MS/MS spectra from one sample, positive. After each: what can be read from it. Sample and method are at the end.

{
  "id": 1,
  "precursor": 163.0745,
  "peak_list": {"105.032": [73, "C7H5O+"], "106.029": 11, "131.972": 13, "163.077": [100, "precursor"]}
}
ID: Ion formula probably C10H11O2+. (p = 0.85). Elutes at 397 s.
Possible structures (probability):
- 0.15 Benzoylacetone, CC(=O)CC(=O)c1ccccc1 as [M+H]+
- 0.09 Allyl benzoate, C=CCOC(=O)c1ccccc1 as [M+H]+
- 0.08 3-hydroxypropyl benzoate, O=C(OCCCO)c1ccccc1 as [M+H-H2O]+
- 0.68 none of these

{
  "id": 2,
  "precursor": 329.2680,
  "peak_list": {"95.088": 14, "109.105": 9, "135.112": 10, "137.133": [9, "C10H17+"], "219.201": 30, "237.221": [100, "C16H29O+"], "238.221": 25, "255.232": [18, "C16H31O2+"], "311.120": 8, "311.214": 11, "311.255": [47, "C19H35O3+"], "312.259": 14, "327.207": 8, "329.265": [29, "precursor"]}
}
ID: Likely formula C19H36O4 ([M+H]+, ion C19H37O4+). (p = 0.78). Elutes at 400 s.

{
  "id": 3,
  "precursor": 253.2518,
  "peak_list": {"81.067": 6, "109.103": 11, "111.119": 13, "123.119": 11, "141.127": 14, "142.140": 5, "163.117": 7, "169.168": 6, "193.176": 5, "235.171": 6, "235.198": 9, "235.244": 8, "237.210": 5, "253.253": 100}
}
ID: Ion formula probably C17H33O+. Elutes at 399 s.

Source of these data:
Species: Homo sapiens
MS platform: maXis
Preparation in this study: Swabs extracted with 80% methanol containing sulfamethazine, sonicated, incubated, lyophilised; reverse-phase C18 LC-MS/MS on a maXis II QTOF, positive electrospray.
Material: skin swab
Treatment: decomposition of donor body outdoors
Method: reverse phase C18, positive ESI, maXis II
Extract: 80% methanol
Clinical group: deceased
Title: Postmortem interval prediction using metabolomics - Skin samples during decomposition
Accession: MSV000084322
